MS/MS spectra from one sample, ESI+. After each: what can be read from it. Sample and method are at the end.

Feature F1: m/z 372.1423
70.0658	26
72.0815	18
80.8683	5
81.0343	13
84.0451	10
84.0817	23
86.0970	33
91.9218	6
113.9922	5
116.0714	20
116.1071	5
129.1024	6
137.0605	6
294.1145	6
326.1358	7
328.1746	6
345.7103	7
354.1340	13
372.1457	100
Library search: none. No formula scored well. Fragments with one fitting formula: 137.0605 C8H9O2+, 129.1024 C6H13N2O+, 116.1071 C6H14NO+, 116.0714 C5H10NO2+, 86.0970 C5H12N+, 84.0451 C4H6NO+, 70.0658 C4H8N+. Possible markers: 86.0970 (leucine or isoleucine immonium), 84.0451 (glutamate or glutamine fragment), 70.0658 (proline immonium). Eluted at 133 s.

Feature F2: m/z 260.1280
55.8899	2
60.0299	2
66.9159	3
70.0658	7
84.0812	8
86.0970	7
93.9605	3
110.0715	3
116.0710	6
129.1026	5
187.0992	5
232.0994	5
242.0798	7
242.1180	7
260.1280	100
Best ion formula, uncertain: C15H18NO3+. Estimated probability 0.90. Eluted at 134 s.
Peaks: m/z 70.0658 C4H8N+; m/z 84.0812 C5H10N+; m/z 86.0970 C5H12N+; m/z 116.0710 C5H10NO2+; m/z 187.0992 C12H13NO+•; m/z 242.1180 C15H16NO2+; m/z 260.1280 precursor
Chance of each structure for C15H17NO3 [M+H]+: 3-acetyl-7-(diethylamino)-2H-chromen-2-one, CCN(CC)c1ccc2cc(C(C)=O)c(=O)oc2c1 (13%); 6-hydroxy-4-(piperidin-1-ylmethyl)-2H-chromen-2-one, O=c1cc(CN2CCCCC2)c2cc(O)ccc2o1 (5%); none of these (82%)

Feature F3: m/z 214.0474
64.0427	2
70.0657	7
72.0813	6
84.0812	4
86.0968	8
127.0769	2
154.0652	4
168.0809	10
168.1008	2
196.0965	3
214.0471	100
Best ion formula, uncertain: C10H9NNaO3+. Another ion of the same compound would help confirm this. Eluted at 135 s.

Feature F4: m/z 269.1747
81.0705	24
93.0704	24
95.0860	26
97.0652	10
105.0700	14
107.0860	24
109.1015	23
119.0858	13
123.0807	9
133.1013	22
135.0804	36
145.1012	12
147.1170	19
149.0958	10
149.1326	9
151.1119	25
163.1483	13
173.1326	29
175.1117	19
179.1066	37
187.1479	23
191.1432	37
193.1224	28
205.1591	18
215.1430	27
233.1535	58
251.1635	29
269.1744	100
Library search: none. No formula scored well. Losses from the precursor: 2 H2O to 233.1535, 3 H2O to 215.1430, CH2O2 + H2O to 205.1591. Fragments with one fitting formula: 163.1483 C12H19+, 151.1119 C10H15O+, 149.1326 C11H17+, 147.1170 C11H15+, 135.0804 C9H11O+, 133.1013 C10H13+, 123.0807 C8H11O+, 119.0858 C9H11+, 109.1015 C8H13+, 107.0860 C8H11+, 105.0700 C8H9+, 97.0652 C6H9O+, 95.0860 C7H11+, 93.0704 C7H9+, 81.0705 C6H9+. Eluted at 136 s.

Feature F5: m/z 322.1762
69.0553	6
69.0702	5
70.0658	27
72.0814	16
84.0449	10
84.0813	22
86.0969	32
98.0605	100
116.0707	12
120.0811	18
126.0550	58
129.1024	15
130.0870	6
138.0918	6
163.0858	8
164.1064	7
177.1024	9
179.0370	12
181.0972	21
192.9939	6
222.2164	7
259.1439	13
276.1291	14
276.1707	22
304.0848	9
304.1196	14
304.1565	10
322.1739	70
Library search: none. Formula candidates: C16H24N3O4+ (score 0.89, explains 77%). The first would be C16H23N3O4 as [M+H]+. If C16H24N3O4+: fragment formulas: 276.1707 C15H22N3O2+, 259.1439 C15H19N2O2+, 181.0972 C9H13N2O2+, 177.1024 C10H13N2O+, 164.1064 C10H14NO+, 138.0918 C8H12NO+, 130.0870 C6H12NO2+, 129.1024 C6H13N2O+, 126.0550 C6H8NO2+, 120.0811 C8H10N+, 116.0707 C5H10NO2+, 98.0605 C5H8NO+, 86.0969 C5H12N+, 84.0813 C5H10N+, 84.0449 C4H6NO+, 72.0814 C4H10N+, 70.0658 C4H8N+, 69.0702 C5H9+. Losses from the precursor: CH2O2 to 276.1707. Eluted at 136 s.

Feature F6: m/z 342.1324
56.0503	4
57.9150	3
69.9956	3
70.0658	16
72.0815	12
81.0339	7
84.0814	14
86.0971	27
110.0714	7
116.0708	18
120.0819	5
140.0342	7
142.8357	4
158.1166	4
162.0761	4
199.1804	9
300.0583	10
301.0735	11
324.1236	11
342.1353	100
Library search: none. Formula candidates: C19H20NO5+ (score 0.83, explains 57%); C13H21N5O4P+ (score 0.09, explains 69%). The first would be C19H19NO5 as [M+H]+. If C19H20NO5+: fragments: 324.1236 C19H18NO4+, 162.0761 C6H12NO4+, 140.0342 C6H6NO3+, 120.0819 C8H10N+, 116.0708 C5H10NO2+, 86.0971 C5H12N+, 84.0814 C5H10N+, 81.0339 C5H5O+, 72.0815 C4H10N+, 70.0658 C4H8N+, 56.0503 C3H6N+. Losses from the precursor: H2O to 324.1236. Eluted at 136 s.

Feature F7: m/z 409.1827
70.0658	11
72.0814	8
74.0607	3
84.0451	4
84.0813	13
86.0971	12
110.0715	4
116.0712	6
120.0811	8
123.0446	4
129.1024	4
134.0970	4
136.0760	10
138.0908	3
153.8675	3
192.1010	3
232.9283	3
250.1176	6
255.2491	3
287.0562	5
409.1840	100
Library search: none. Formula candidates: C17H25N6O6+ (score 0.10, explains 84%). Fragments with one fitting formula: 136.0760 C8H10NO+, 134.0970 C9H12N+, 129.1024 C6H13N2O+, 123.0446 C7H7O2+, 120.0811 C8H10N+, 116.0712 C5H10NO2+, 110.0715 C5H8N3+, 86.0971 C5H12N+, 84.0813 C5H10N+, 84.0451 C4H6NO+, 74.0607 C3H8NO+, 72.0814 C4H10N+, 70.0658 C4H8N+. Possible markers: 136.0760 (tyrosine immonium), 120.0811 (phenylalanine immonium), 110.0715 (histidine immonium). Eluted at 137 s.

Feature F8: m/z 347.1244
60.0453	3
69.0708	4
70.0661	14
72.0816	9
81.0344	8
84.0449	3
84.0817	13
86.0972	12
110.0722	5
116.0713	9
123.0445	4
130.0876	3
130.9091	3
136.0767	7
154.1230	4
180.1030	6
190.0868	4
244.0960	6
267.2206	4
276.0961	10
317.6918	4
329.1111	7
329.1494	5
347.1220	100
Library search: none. No formula scored well. Fragments with one fitting formula: 123.0445 C7H7O2+, 116.0713 C5H10NO2+, 86.0972 C5H12N+, 84.0449 C4H6NO+. Possible markers: 86.0972 (leucine or isoleucine immonium), 84.0449 (glutamate or glutamine fragment). Eluted at 140 s.

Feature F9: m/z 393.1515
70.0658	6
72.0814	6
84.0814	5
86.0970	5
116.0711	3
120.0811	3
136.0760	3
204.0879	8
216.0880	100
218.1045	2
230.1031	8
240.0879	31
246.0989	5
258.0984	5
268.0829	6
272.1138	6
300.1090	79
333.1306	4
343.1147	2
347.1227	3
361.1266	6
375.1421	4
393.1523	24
[M+H]+ of C16H20N6O6; best candidate, uncertain: COC(=O)NC(C(=O)OC)C(O)Cc1c(C)nc2n(C)c3nc[nH]c3c(=O)n12. Estimated probability 0.65. Eluted at 140 s.
Peaks: m/z 70.0658 C4H8N+; m/z 72.0814 C4H10N+; m/z 84.0814 C5H10N+; m/z 86.0970 C5H12N+; m/z 246.0989 C11H12N5O2+; m/z 300.1090 C14H14N5O3+; m/z 361.1266 C15H17N6O5+; m/z 393.1523 precursor
Chance of each structure for C16H20N6O6 [M+H]+: COC(=O)NC(C(=O)OC)C(O)Cc1c(C)nc2n(C)c3nc[nH]c3c(=O)n12 (65%); COC(=O)NC(CC(O)c1c(C)nc2n(C)c3nc[nH]c3c(=O)n12)C(=O)OC (in silico) (3%); none of these (32%)

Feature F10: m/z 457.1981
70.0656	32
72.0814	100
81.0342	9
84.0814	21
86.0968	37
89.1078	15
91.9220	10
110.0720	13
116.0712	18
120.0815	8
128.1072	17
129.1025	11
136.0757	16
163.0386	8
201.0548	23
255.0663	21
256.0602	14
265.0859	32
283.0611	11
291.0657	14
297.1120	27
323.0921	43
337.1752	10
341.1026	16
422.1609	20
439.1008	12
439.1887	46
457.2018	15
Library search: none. Formula candidates: C25H25N6O3+ (score 0.55, explains 93%); C24H29N2O7+ (score 0.15, explains 89%). The first would be C25H24N6O3 as [M+H]+. If C25H25N6O3+: fragment formulas: 439.1887 C25H23N6O2+, 422.1609 C25H20N5O2+, 341.1026 C20H13N4O2+, 323.0921 C20H11N4O+, 265.0859 C17H13O3+, 201.0548 C12H9O3+, 163.0386 C9H7O3+, 136.0757 C8H10NO+, 129.1025 C6H13N2O+, 128.1072 C7H14NO+, 120.0815 C8H10N+, 116.0712 C5H10NO2+, 110.0720 C5H8N3+, 89.1078 C4H13N2+, 86.0968 C5H12N+, 84.0814 C5H10N+, 81.0342 C5H5O+, 72.0814 C4H10N+, 70.0656 C4H8N+. Losses from the precursor: H2O to 439.1887, H2O + NH3 to 422.1609. Eluted at 140 s.

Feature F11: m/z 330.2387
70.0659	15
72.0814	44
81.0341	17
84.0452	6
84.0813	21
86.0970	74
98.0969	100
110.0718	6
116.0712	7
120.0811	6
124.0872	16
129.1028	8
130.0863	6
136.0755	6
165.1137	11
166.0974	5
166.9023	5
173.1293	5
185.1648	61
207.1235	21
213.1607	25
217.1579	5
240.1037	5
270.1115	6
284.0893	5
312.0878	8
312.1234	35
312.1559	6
Best ion formula, uncertain: C16H32N3O4+. Estimated probability 0.76. Eluted at 140 s.
Peaks: m/z 70.0659 C4H8N+; m/z 72.0814 C4H10N+; m/z 81.0341 C5H5O+; m/z 84.0452 C4H6NO+; m/z 84.0813 C5H10N+; m/z 86.0970 C5H12N+; m/z 98.0969 C6H12N+; m/z 110.0718 C5H8N3+; m/z 116.0712 C5H10NO2+; m/z 120.0811 C8H10N+; m/z 124.0872 C6H10N3+; m/z 129.1028 C6H13N2O+; m/z 130.0863 C6H12NO2+; m/z 136.0755 C8H10NO+; m/z 166.0974 C8H12N3O+; m/z 173.1293 C8H17N2O2+; m/z 185.1648 C10H21N2O+; m/z 213.1607 C11H21N2O2+
Chance of each structure for C16H31N3O4 [M+H]+: Ile-Val-Val, CCC(C)C(N)C(=O)NC(C(=O)NC(C(=O)O)C(C)C)C(C)C (15%); Leu-Val-Val, CC(C)CC(N)C(=O)NC(C(=O)NC(C(=O)O)C(C)C)C(C)C (15%); Val-Ile-Val, CCC(C)C(NC(=O)C(N)C(C)C)C(=O)NC(C(=O)O)C(C)C (6%); Val-Leu-Val, CC(C)CC(NC(=O)C(N)C(C)C)C(=O)NC(C(=O)O)C(C)C (3%); none of these (61%)

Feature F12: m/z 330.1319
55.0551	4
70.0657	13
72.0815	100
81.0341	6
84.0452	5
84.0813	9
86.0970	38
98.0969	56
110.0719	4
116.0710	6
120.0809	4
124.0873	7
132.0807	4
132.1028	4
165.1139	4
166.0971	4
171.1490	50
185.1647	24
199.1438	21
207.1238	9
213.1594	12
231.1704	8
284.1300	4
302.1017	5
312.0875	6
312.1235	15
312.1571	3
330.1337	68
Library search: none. No formula scored well. Fragments with one fitting formula: 124.0873 C6H10N3+, 116.0710 C5H10NO2+, 98.0969 C6H12N+, 86.0970 C5H12N+, 84.0813 C5H10N+, 81.0341 C5H5O+, 72.0815 C4H10N+, 70.0657 C4H8N+. Possible markers: 86.0970 (leucine or isoleucine immonium). Eluted at 142 s.

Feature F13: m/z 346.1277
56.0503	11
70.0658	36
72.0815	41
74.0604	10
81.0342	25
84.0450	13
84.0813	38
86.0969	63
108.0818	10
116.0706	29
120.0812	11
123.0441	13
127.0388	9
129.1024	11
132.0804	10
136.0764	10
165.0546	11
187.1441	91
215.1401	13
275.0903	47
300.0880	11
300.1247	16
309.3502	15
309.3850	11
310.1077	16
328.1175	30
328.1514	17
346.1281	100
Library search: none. Formula candidates: C13H21ClN5O4+ (score 0.10, explains 85%). Losses from the precursor: H2O to 328.1175, 2 H2O to 310.1077. Fragments with one fitting formula: 136.0764 C8H10NO+, 132.0804 C9H10N+, 129.1024 C6H13N2O+, 123.0441 C7H7O2+, 120.0812 C8H10N+, 116.0706 C5H10NO2+, 86.0969 C5H12N+, 84.0813 C5H10N+, 84.0450 C4H6NO+, 81.0342 C5H5O+, 74.0604 C3H8NO+, 72.0815 C4H10N+, 70.0658 C4H8N+. Possible markers: 86.0969 (leucine or isoleucine immonium), 84.0813 (lysine or pipecolate immonium), 70.0658 (proline immonium). Eluted at 142 s.

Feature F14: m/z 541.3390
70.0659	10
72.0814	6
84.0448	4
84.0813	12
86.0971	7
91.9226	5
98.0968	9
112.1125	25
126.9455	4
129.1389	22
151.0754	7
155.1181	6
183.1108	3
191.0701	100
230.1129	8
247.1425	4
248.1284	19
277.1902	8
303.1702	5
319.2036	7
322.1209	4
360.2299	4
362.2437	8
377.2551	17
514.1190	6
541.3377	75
C30H45N4O5+; most likely C30H44N4O5 as [M+H]+. No structure assigned. Estimated probability 0.88. Eluted at 143 s.
Peaks: m/z 70.0659 C4H8N+; m/z 72.0814 C4H10N+; m/z 84.0813 C5H10N+; m/z 86.0971 C5H12N+; m/z 98.0968 C6H12N+; m/z 112.1125 C7H14N+; m/z 129.1389 C7H17N2+; m/z 151.0754 C9H11O2+; m/z 155.1181 C8H15N2O+; m/z 191.0701 C11H11O3+; m/z 230.1129 C9H16N3O4+; m/z 248.1284 C14H18NO3+; m/z 303.1702 C17H23N2O3+; m/z 362.2437 C20H32N3O3+; m/z 377.2551 C20H33N4O3+; m/z 541.3377 precursor

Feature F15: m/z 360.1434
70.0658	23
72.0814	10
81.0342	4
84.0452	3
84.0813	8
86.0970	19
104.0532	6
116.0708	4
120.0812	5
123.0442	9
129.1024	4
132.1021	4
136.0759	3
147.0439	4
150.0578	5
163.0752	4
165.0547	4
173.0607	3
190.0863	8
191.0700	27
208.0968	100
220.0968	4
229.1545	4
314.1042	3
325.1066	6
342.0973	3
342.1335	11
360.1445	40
Best ion formula, uncertain: C19H22NO6+. A better scan would help confirm this. Estimated probability 0.72. Eluted at 144 s.
Peaks: m/z 70.0658 C4H8N+; m/z 72.0814 C4H10N+; m/z 84.0813 C5H10N+; m/z 86.0970 C5H12N+; m/z 120.0812 C8H10N+; m/z 123.0442 C7H7O2+; m/z 147.0439 C9H7O2+; m/z 190.0863 C11H12NO2+; m/z 191.0700 C11H11O3+; m/z 208.0968 C11H14NO3+; m/z 325.1066 C19H17O5+; m/z 342.1335 C19H20NO5+; m/z 360.1445 precursor
Chance of each structure for C19H21NO6 [M+H]+: COCCCN1C(=O)C(=Cc2ccc3c(c2)OCO3)C(C(=O)OC)=C1C (27%); COC(=O)C1=C(C)NC(C)=C(C(=O)OC)C1c1ccc(C(=O)OC)cc1 (12%); none of these (61%)

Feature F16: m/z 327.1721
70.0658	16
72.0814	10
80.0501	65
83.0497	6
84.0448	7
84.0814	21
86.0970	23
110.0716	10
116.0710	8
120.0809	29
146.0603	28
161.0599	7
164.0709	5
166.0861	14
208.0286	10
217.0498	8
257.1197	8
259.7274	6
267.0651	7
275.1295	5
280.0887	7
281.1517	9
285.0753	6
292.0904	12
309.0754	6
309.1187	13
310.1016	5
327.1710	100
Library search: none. No formula scored well. Fragments with one fitting formula: 120.0809 C8H10N+, 116.0710 C5H10NO2+, 110.0716 C5H8N3+, 86.0970 C5H12N+, 84.0814 C5H10N+, 84.0448 C4H6NO+, 83.0497 C5H7O+, 80.0501 C5H6N+, 72.0814 C4H10N+, 70.0658 C4H8N+. Possible markers: 120.0809 (phenylalanine immonium), 110.0716 (histidine immonium), 86.0970 (leucine or isoleucine immonium). Eluted at 145 s.

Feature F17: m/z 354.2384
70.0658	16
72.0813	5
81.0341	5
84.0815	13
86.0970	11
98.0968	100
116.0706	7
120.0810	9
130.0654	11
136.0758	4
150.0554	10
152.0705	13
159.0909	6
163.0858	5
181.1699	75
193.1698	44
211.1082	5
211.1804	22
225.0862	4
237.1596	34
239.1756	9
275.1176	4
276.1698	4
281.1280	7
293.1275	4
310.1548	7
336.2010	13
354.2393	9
C18H32N3O4+; most likely C18H31N3O4 as [M+H]+. No structure assigned. Estimated probability 0.88. Eluted at 145 s.
Peaks: m/z 70.0658 C4H8N+; m/z 72.0813 C4H10N+; m/z 81.0341 C5H5O+; m/z 84.0815 C5H10N+; m/z 86.0970 C5H12N+; m/z 98.0968 C6H12N+; m/z 116.0706 C5H10NO2+; m/z 120.0810 C8H10N+; m/z 130.0654 C9H8N+; m/z 150.0554 C8H8NO2+; m/z 152.0705 C8H10NO2+; m/z 159.0909 C10H11N2+; m/z 181.1699 C11H21N2+; m/z 193.1698 C12H21N2+; m/z 211.1082 C10H15N2O3+; m/z 211.1804 C12H23N2O+; m/z 237.1596 C13H21N2O2+; m/z 239.1756 C13H23N2O2+; m/z 354.2393 precursor

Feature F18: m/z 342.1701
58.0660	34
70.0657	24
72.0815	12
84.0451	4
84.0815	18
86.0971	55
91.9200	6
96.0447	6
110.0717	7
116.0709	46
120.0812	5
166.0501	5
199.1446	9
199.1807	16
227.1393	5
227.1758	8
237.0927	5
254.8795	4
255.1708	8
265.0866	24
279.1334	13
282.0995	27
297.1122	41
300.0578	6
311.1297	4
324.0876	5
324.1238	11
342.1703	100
C20H24NO4+; most likely C20H24NO4 as [M]+. No structure assigned. Estimated probability 0.82. Eluted at 145 s.
Peaks: m/z 58.0660 C3H8N+; m/z 70.0657 C4H8N+; m/z 72.0815 C4H10N+; m/z 84.0451 C4H6NO+; m/z 84.0815 C5H10N+; m/z 86.0971 C5H12N+; m/z 96.0447 C5H6NO+; m/z 116.0709 C5H10NO2+; m/z 120.0812 C8H10N+; m/z 166.0501 C8H8NO3+; m/z 265.0866 C17H13O3+; m/z 297.1122 C18H17O4+; m/z 342.1703 precursor
Chance of each structure: Magnoflorine, COc1cc2c3c(c1[O-])-c1c(ccc(OC)c1O)CC3[N+](C)(C)CC2 as [M]+ (11%); COc1cc2c(cc1O)CC1c3c(cc(O)c(OC)c3-2)CC[N+]1(C)C as [M]+ (7%); CCN1CCc2cc(OC)c(O)c3c2C1Cc1cc(O)c(OC)cc1-3 as [M+H]+ (6%); COc1ccc2c(c1O)-c1c(OC)c(O)cc3c1C(C2)[N+](C)(C)CC3 as [M]+ (5%); COc1cc2c3c(c1O)-c1c(ccc(O)c1OC)CC3[N+](C)(C)CC2 as [M]+ (4%); none of these (67%)

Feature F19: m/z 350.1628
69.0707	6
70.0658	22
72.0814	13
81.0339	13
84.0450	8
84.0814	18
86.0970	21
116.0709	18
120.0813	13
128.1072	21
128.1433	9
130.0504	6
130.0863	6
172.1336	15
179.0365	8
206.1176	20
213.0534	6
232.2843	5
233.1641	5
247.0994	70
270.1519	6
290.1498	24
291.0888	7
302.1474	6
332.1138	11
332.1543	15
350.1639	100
C18H25ClN3O2+; most likely C18H24ClN3O2 as [M+H]+. No structure assigned. Estimated probability 0.87. Eluted at 146 s.
Peaks: m/z 69.0707 C5H9+; m/z 70.0658 C4H8N+; m/z 72.0814 C4H10N+; m/z 81.0339 C5H5O+; m/z 84.0450 C4H6NO+; m/z 84.0814 C5H10N+; m/z 86.0970 C5H12N+; m/z 116.0709 C5H10NO2+; m/z 120.0813 C8H10N+; m/z 128.1072 C7H14NO+; m/z 128.1433 C8H18N+; m/z 130.0863 C6H12NO2+; m/z 172.1336 C9H18NO2+; m/z 179.0365 C9H8ClN2+; m/z 206.1176 C12H16NO2+; m/z 247.0994 C14H16ClN2+; m/z 291.0888 C15H16ClN2O2+; m/z 350.1639 precursor
Chance of each structure for C18H24ClN3O2 [M+H]+: CCN(CCCC(C)Nc1ccnc2cccc(Cl)c12)CC(=O)O (in silico) (11%); CC(=O)OCCNCCCC(C)Nc1ccnc2cc(Cl)ccc12 (in silico) (7%); none of these (82%)

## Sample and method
Species: Homo sapiens
Mass spectrometer: Q Exactive
Sample: time: visit T1; material: feces; clinical group: rheumatoid arthritis; treatment: anti-inflammatory diet; extract: methanol-water (1:1); method: C18 reverse phase, ESI positive, Q Exactive
Data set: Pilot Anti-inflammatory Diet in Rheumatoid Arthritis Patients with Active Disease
Tags: rheumatoid arthritis, diet
